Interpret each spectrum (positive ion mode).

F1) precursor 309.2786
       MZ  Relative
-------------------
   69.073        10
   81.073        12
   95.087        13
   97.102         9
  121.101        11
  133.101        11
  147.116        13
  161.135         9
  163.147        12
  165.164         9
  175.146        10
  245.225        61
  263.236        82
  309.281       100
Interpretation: The ion is C20H37O2+. A better scan would help confirm this. RT 4.6 min.

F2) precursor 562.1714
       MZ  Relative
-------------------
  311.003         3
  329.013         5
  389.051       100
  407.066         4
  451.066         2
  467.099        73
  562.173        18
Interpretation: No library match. Ranked ion formulas (unconfirmed): C30H28NO10+ 0.47. RT 4.7 min.

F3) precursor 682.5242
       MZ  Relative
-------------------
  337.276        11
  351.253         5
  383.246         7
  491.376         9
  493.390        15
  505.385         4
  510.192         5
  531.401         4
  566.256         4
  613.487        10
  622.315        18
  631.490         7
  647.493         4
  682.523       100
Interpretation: Ion formula probably C39H72NO8+. A better scan would help confirm this. RT 4.7 min.

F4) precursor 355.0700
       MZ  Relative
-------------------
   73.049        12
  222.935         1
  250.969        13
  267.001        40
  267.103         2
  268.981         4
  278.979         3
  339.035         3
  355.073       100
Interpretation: Likely siloxane background ion. RT 4.8 min.

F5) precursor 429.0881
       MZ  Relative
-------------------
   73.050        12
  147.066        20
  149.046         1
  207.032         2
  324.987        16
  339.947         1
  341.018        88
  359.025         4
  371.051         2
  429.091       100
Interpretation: Likely siloxane background ion. RT 4.8 min.

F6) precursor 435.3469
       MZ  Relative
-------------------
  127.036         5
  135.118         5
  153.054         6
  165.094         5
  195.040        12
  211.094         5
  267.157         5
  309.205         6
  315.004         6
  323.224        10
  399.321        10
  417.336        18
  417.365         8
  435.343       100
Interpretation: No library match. No formula scored well. Precursor loses H2O to 417.336. By mass alone: 135.118 C10H15+. RT 4.9 min.

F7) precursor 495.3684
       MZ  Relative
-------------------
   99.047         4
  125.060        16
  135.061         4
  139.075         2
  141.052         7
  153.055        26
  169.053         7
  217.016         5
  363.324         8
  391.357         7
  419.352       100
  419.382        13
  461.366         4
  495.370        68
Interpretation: Ion formula probably C29H51O6+. A better scan would help confirm this. RT 4.9 min.
Assigned peaks: 495.370: C29H51O6+ (precursor); 419.352: C27H47O3+; 391.357: C26H47O2+; 153.055: C8H9O3+; 125.060: C7H9O2+

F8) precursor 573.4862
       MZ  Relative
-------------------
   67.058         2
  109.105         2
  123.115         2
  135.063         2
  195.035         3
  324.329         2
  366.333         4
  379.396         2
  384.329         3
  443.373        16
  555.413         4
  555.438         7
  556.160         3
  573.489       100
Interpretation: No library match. No formula scored well. RT 4.9 min.

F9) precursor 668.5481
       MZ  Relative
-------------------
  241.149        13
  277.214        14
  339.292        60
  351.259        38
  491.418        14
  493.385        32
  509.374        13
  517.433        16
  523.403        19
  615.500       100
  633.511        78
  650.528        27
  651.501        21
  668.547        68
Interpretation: Ion formula probably C39H74NO7+. RT 4.9 min.
Assigned peaks: 668.547: C39H74NO7+ (precursor); 633.511: C39H69O6+; 615.500: C39H67O5+; 523.403: C31H55O6+; 509.374: C29H51NO6+•; 351.259: C24H33NO+•; 339.292: C21H39O3+

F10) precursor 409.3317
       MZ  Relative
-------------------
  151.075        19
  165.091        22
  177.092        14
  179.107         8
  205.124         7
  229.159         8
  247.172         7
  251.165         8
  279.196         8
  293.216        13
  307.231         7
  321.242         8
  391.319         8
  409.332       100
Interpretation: Ion formula probably C25H45O4+. A better scan would help confirm this. RT 4.9 min.
Assigned peaks: 409.332: C25H45O4+ (precursor); 321.242: C20H33O3+; 279.196: C17H27O3+; 251.165: C15H23O3+; 205.124: C13H17O2+; 179.107: C11H15O2+; 177.092: C11H13O2+; 165.091: C10H13O2+; 151.075: C9H11O2+

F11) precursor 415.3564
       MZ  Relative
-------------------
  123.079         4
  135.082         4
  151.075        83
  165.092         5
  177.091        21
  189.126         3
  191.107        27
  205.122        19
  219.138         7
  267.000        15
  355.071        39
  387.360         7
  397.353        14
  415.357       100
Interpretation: Ion formula probably C28H47O2+. A better scan would help confirm this. RT 5.0 min.
Assigned peaks: 415.357: C28H47O2+ (precursor); 219.138: C14H19O2+; 205.122: C13H17O2+; 191.107: C12H15O2+; 177.091: C11H13O2+; 165.092: C10H13O2+; 151.075: C9H11O2+
Candidates for C28H46O2 [M+H]+, with the chance of each: CC(C)=CCCC(C)CCCC(C)CCCC1(C)CCc2cc(O)c(C)c(C)c2O1 (9%); CC(=CCCC(C)CCCC1(C)CCc2cc(O)c(C)c(C)c2O1)CCCC(C)C (7%); CC(=CCCC(C)CCCC1(C)CCc2c(C)c(O)cc(C)c2O1)CCCC(C)C (6%); CC(C)=CCCC(C)CCCC(C)CCCC1(C)CCc2c(C)c(O)cc(C)c2O1 (6%); CC(=CCCC1(C)CCc2cc(O)c(C)c(C)c2O1)CCCC(C)CCCC(C)C (6%); not listed (66%)

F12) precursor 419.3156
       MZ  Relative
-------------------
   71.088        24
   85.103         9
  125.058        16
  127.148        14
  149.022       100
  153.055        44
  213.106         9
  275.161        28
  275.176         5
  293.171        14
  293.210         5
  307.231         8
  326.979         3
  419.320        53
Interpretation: The ion is C26H43O4+. A better scan would help confirm this. RT 5.0 min.

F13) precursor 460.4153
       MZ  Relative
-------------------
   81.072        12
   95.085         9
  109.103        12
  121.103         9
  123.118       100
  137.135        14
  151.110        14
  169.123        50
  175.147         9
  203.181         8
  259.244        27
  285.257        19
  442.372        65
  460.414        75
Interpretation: Ion formula probably C30H54NO2+. A better scan would help confirm this. RT 5.0 min.
Assigned peaks: 460.414: C30H54NO2+ (precursor); 285.257: C21H33+; 259.244: C19H31+; 169.123: C10H17O2+; 123.118: C9H15+; 95.085: C7H11+

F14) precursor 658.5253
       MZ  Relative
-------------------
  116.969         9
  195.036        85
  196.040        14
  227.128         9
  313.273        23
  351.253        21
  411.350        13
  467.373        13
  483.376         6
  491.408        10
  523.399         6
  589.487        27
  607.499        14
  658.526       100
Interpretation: Ion formula probably C37H72NO8+. This ion alone may not settle the call. RT 5.0 min.

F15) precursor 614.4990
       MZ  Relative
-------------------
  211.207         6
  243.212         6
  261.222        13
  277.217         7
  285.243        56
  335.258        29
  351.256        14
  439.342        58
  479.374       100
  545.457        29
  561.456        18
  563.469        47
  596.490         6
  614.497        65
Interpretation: C35H68NO7+; most likely C35H64O7 as [M+NH4]+. No structure assigned. RT 5.0 min.

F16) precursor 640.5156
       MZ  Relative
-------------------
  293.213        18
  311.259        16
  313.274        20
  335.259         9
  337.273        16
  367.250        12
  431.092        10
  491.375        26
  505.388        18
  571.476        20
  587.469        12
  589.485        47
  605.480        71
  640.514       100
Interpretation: C37H70NO7+; most likely C37H66O7 as [M+NH4]+. No structure assigned. RT 5.1 min.
Assigned peaks: 640.514: C37H70NO7+ (precursor); 605.480: C37H65O6+; 587.469: C37H63O5+; 367.250: C21H35O5+; 337.273: C21H37O3+; 335.259: C21H35O3+; 313.274: C19H37O3+; 311.259: C19H35O3+; 293.213: C18H29O3+

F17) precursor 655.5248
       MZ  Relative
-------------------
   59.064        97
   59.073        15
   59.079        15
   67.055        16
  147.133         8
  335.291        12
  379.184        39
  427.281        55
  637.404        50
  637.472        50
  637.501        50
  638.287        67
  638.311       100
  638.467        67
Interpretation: The ion is C37H71N2O7+. This ion alone may not settle the call. RT 5.1 min.

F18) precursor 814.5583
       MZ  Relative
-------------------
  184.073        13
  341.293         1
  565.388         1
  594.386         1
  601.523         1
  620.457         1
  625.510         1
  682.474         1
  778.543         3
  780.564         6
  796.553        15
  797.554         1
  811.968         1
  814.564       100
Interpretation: Ion formula probably C44H81NO10P+. Likely class: Glycerophospholipids. RT 5.1 min.
Assigned peaks: 814.564: C44H81NO10P+ (precursor); 796.553: C44H79NO9P+; 778.543: C44H77NO8P+; 565.388: C29H58O8P+; 184.073: C5H15NO4P+

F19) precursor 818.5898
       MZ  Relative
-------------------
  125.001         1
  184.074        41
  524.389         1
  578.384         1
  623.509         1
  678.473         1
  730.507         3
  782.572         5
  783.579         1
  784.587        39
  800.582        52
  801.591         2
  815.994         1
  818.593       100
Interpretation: A weak lead: PC 36:2;O2, C44H84NO10P, [M+H]+. RT 5.1 min.
Assigned peaks: 818.593: C44H85NO10P+ (precursor); 800.582: C44H83NO9P+; 782.572: C44H81NO8P+; 730.507: C39H73NO9P+; 184.074: C5H15NO4P+

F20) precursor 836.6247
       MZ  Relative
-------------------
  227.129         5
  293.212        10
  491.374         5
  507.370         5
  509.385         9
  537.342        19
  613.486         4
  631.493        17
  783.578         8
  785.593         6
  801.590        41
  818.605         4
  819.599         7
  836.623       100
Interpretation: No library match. No formula scored well. Precursor loses NH3 to 819.599, H2O + NH3 to 801.590. RT 5.1 min.

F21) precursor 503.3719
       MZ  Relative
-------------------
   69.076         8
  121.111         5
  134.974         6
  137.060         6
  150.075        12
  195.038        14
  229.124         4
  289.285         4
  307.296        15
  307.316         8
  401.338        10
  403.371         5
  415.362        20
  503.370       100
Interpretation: Ion formula probably C31H51O5+. A better scan would help confirm this. RT 5.1 min.

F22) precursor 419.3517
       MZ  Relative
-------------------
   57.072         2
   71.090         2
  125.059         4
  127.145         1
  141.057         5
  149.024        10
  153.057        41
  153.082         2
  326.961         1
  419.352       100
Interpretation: Ion formula probably C27H47O3+. May be an in-source fragment. RT 5.2 min.

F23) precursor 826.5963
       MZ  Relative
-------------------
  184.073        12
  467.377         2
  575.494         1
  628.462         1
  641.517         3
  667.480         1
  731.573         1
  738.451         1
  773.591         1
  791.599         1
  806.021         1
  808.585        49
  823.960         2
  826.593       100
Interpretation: C46H85NO9P+; most likely C46H84NO9P as [M+H]+. No structure assigned. Likely class: Glycerophospholipids. A better scan would help confirm this. RT 5.2 min.
Assigned peaks: 826.593: C46H85NO9P+ (precursor); 808.585: C46H83NO8P+; 641.517: C41H69O5+; 184.073: C5H15NO4P+

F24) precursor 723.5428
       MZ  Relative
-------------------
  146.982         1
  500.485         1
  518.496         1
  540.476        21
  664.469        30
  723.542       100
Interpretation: A weak lead: SM 34:2;O2, C39H77N2O6P, [M+Na]+. RT 5.3 min.
Assigned peaks: 723.542: C39H77N2NaO6P+ (precursor); 664.469: C36H68NNaO6P+; 540.476: C34H63NNaO2+

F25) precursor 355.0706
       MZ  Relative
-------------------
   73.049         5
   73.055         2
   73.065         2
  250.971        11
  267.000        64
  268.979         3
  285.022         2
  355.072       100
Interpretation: Likely siloxane background ion. RT 5.3 min.

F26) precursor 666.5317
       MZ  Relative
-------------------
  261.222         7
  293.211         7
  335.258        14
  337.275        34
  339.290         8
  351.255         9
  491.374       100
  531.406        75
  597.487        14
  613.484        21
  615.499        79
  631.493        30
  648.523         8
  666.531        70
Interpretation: Ion formula probably C39H72NO7+. RT 5.4 min.
Assigned peaks: 666.531: C39H72NO7+ (precursor); 648.523: C39H70NO6+; 631.493: C39H67O6+; 613.484: C39H65O5+; 491.374: C30H51O5+; 351.255: C21H35O4+; 339.290: C21H39O3+; 337.275: C21H37O3+; 335.258: C21H35O3+; 293.211: C18H29O3+; 261.222: C18H29O+

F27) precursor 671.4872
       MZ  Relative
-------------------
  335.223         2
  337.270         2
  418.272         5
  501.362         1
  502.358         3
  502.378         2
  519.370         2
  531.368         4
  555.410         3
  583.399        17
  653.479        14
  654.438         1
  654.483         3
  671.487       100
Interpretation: Ion formula probably C39H68NaO7+. RT 5.4 min.
Assigned peaks: 671.487: C39H68NaO7+ (precursor); 653.479: C39H66NaO6+; 583.399: C34H56NaO6+; 335.223: C20H31O4+

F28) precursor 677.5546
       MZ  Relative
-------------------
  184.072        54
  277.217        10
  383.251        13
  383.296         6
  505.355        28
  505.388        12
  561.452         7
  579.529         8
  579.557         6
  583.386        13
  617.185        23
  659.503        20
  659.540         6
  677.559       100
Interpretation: Ion formula probably C37H78N2O6P+. A better scan would help confirm this. RT 5.4 min.

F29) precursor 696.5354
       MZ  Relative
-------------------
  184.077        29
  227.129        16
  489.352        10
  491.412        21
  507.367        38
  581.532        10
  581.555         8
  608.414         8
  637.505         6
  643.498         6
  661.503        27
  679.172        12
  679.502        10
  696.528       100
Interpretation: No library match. No formula scored well. Precursor loses H2O + NH3 to 661.503. RT 5.4 min.

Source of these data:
Source given for the study: Homo sapiens/Rattus norvegicus
Run details: method: QTOF positive mode
Data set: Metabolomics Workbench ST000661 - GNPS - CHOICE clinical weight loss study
